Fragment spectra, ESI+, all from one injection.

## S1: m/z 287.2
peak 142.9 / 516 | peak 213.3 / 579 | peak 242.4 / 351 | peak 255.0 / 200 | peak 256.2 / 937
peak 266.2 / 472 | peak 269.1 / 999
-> Tentative composition C16H31O4+. This spectrum alone may not be enough to confirm it. Observed at 3115 s. Collision energy 35.

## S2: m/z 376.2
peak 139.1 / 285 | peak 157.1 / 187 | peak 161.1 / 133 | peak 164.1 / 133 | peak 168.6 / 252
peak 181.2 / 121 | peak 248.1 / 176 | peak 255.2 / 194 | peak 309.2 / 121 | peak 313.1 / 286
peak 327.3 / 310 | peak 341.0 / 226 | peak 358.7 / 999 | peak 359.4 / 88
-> Tentative composition C18H34NO7+. This spectrum alone may not be enough to confirm it. Observed at 3350 s. Collision energy 35.

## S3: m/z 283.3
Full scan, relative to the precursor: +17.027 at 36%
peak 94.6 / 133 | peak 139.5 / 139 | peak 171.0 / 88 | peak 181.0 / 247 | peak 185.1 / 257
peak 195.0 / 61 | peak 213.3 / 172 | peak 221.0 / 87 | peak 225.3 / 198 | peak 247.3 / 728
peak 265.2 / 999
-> Tentative composition C18H35O2+. This spectrum alone may not be enough to confirm it. Observed at 3004 s. Collision energy 35.

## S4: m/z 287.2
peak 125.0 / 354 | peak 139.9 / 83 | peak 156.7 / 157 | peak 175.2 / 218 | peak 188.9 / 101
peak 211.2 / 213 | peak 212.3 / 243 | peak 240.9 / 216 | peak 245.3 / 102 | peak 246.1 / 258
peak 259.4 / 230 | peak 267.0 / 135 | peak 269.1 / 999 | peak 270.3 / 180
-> Tentative composition C16H31O4+. This spectrum alone may not be enough to confirm it. Observed at 3190 s. Collision energy 35.

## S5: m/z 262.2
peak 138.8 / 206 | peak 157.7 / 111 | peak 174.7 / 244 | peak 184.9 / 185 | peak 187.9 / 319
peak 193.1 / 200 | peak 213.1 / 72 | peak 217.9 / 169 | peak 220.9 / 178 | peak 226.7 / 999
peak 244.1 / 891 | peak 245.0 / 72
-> Tentative composition C12H24NO5+. This spectrum alone may not be enough to confirm it. Observed at 3175 s. Collision energy 35.

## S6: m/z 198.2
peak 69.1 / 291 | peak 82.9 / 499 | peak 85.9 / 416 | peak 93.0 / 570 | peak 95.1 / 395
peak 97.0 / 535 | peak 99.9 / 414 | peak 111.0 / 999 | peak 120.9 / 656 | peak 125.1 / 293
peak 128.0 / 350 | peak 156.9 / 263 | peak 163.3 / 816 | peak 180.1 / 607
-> Tentative composition C12H24NO+. This spectrum alone may not be enough to confirm it. Observed at 3059 s. Collision energy 35.

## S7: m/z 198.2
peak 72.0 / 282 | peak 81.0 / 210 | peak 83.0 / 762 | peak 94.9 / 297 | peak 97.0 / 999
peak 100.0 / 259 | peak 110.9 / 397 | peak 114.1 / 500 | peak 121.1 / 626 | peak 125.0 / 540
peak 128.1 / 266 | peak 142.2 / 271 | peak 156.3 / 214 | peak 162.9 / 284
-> Tentative composition C12H24NO+. This spectrum alone may not be enough to confirm it. Observed at 3286 s. Collision energy 35.

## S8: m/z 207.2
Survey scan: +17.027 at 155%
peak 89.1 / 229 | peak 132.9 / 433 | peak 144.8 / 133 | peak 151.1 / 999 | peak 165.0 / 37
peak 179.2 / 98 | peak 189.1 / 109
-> Tentative composition C10H23O4+. This spectrum alone may not be enough to confirm it. Observed at 3158 s. Collision energy 35.

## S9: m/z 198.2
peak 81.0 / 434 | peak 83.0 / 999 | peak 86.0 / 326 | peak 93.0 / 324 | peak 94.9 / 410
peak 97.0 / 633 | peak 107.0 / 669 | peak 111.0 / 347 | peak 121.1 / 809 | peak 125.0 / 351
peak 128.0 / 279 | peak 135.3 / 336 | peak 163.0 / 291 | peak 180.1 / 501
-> Tentative composition C12H24NO+. This spectrum alone may not be enough to confirm it. Observed at 3364 s. Collision energy 35.

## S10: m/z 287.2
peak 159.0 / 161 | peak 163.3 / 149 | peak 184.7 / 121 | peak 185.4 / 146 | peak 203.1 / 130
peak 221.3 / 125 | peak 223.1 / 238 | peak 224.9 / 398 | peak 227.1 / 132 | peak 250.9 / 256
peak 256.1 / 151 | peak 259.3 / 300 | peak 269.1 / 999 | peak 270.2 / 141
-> Tentative composition C16H31O4+. This spectrum alone may not be enough to confirm it. Observed at 3166 s. Collision energy 35.

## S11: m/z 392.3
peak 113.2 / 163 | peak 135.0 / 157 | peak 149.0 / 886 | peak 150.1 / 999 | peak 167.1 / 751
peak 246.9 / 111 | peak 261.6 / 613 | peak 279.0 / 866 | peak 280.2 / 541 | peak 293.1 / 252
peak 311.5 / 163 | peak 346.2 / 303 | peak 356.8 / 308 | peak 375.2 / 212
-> Tentative composition C22H38N3O3+. This spectrum alone may not be enough to confirm it. Observed at 3227 s. Collision energy 35.

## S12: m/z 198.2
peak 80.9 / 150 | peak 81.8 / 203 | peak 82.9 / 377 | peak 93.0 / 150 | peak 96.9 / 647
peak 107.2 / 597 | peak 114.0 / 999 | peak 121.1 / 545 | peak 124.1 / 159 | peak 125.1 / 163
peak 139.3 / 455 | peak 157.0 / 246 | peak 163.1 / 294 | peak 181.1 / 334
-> Tentative composition C12H24NO+. This spectrum alone may not be enough to confirm it. The spectrum may be mixed. Observed at 3013 s. Collision energy 35.

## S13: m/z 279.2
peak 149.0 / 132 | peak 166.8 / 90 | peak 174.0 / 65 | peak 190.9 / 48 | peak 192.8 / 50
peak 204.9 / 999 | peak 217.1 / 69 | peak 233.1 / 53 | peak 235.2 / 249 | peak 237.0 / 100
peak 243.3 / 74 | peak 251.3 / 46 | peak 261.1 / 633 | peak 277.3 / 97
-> Tentative composition C16H23O4+. This spectrum alone may not be enough to confirm it. Observed at 3054 s. Collision energy 35.

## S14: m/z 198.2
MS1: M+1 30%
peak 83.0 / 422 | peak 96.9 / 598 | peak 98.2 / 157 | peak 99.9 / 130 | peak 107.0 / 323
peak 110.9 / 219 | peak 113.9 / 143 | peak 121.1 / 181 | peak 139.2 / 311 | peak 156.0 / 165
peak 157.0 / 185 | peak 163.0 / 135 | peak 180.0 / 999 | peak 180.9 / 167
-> Tentative composition C12H24NO+. This spectrum alone may not be enough to confirm it. Observed at 3208 s. Collision energy 35.

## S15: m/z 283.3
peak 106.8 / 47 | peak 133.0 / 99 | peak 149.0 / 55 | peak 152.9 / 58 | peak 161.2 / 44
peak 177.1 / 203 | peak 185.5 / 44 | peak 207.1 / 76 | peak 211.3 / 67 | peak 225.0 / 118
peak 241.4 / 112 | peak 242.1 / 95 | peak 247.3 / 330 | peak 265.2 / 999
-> Tentative composition C18H35O2+. This spectrum alone may not be enough to confirm it. Observed at 3045 s. Collision energy 35.

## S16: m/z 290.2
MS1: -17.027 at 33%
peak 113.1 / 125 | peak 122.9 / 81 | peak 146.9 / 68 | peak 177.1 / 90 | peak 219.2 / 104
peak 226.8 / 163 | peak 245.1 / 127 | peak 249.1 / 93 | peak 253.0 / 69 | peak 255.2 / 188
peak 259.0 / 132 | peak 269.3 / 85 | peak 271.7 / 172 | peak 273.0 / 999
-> Tentative composition C14H28NO5+. This spectrum alone may not be enough to confirm it. Observed at 3375 s. Collision energy 35.

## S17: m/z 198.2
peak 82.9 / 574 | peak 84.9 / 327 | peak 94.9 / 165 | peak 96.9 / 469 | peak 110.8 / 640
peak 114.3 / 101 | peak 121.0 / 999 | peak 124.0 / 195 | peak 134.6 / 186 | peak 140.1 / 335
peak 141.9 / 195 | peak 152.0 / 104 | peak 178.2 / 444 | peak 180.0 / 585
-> Tentative composition C12H24NO+. This spectrum alone may not be enough to confirm it. The spectrum may be mixed. Observed at 3138 s. Collision energy 35.

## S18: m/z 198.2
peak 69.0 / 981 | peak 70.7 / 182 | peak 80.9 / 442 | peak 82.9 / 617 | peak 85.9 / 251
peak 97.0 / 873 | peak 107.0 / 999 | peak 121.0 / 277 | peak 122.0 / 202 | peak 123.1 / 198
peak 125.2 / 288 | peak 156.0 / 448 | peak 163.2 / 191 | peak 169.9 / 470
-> Tentative composition C12H24NO+. This spectrum alone may not be enough to confirm it. Observed at 3188 s. Collision energy 35.

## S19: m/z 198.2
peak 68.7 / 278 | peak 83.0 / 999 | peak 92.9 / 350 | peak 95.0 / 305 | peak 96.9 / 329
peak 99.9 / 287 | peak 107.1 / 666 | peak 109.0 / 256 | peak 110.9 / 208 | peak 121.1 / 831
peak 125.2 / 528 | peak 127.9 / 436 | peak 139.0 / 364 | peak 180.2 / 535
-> Tentative composition C12H24NO+. This spectrum alone may not be enough to confirm it. Observed at 3186 s. Collision energy 35.

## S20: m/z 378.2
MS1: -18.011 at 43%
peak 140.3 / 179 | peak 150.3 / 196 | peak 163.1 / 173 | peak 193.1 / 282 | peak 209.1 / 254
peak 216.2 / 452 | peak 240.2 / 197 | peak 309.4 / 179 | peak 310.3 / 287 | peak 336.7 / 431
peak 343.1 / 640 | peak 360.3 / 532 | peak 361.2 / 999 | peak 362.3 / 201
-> Tentative composition C18H36NO7+. This spectrum alone may not be enough to confirm it. Observed at 3296 s. Collision energy 35.

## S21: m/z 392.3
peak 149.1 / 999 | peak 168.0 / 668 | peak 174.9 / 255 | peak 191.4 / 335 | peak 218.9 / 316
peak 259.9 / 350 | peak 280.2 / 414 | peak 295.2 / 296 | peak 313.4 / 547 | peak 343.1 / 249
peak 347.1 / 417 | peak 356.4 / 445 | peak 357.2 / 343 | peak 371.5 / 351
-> Tentative composition C22H38N3O3+. This spectrum alone may not be enough to confirm it. The spectrum may be mixed. Observed at 3206 s. Collision energy 35.

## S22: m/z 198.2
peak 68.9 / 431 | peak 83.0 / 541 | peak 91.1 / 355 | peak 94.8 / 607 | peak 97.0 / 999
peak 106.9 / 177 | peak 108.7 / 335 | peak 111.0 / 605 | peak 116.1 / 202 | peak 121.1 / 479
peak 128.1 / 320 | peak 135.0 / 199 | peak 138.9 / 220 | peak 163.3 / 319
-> Tentative composition C12H24NO+. This spectrum alone may not be enough to confirm it. Observed at 3086 s. Collision energy 35.

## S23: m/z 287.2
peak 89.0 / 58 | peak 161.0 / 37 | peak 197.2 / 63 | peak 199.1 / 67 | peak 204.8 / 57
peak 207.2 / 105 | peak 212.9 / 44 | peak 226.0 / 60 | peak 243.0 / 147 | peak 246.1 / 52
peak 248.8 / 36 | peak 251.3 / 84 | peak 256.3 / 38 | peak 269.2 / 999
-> Tentative composition C16H31O4+. This spectrum alone may not be enough to confirm it. The spectrum may be mixed. Observed at 3316 s. Collision energy 35.

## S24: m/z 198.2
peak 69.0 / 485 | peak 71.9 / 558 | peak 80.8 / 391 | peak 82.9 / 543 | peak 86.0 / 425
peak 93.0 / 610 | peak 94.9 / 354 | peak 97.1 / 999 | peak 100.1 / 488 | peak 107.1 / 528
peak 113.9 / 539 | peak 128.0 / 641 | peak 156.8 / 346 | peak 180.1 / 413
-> Tentative composition C12H24NO+. This spectrum alone may not be enough to confirm it. Observed at 3062 s. Collision energy 35.

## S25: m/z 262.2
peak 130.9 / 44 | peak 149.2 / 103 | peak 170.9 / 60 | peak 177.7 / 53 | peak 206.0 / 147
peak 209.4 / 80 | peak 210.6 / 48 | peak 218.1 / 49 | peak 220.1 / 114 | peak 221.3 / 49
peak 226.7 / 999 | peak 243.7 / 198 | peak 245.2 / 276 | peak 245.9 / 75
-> Tentative composition C12H24NO5+. This spectrum alone may not be enough to confirm it. Observed at 3199 s. Collision energy 35.

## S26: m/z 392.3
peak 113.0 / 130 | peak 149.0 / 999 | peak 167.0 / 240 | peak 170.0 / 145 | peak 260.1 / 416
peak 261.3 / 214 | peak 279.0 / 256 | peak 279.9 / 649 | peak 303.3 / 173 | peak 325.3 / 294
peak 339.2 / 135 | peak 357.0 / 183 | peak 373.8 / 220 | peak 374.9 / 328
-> Tentative composition C22H38N3O3+. This spectrum alone may not be enough to confirm it. Observed at 3386 s. Collision energy 35.

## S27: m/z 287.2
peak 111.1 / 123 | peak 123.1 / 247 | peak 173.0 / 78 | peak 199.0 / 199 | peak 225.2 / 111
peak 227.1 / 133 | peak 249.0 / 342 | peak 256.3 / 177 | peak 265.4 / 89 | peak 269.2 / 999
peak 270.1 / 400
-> Tentative composition C16H31O4+. This spectrum alone may not be enough to confirm it. The spectrum may be mixed. Observed at 3024 s. Collision energy 35.

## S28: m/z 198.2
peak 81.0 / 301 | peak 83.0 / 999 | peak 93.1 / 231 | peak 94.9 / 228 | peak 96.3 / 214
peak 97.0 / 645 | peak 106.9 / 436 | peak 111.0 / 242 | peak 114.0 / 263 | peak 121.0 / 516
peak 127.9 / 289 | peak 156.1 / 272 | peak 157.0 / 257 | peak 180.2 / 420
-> Tentative composition C12H24NO+. This spectrum alone may not be enough to confirm it. The spectrum may be mixed. Observed at 3284 s. Collision energy 35.

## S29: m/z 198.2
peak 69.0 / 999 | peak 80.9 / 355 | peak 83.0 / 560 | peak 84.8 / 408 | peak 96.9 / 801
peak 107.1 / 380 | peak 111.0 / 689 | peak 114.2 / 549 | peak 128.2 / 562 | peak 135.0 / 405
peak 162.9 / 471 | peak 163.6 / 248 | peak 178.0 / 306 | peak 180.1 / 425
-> Tentative composition C12H24NO+. This spectrum alone may not be enough to confirm it. Observed at 3088 s. Collision energy 35.

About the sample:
MS platform: LTQ-FT (Thermo Fisher Scientific)
Run details: blank or medium control
Study: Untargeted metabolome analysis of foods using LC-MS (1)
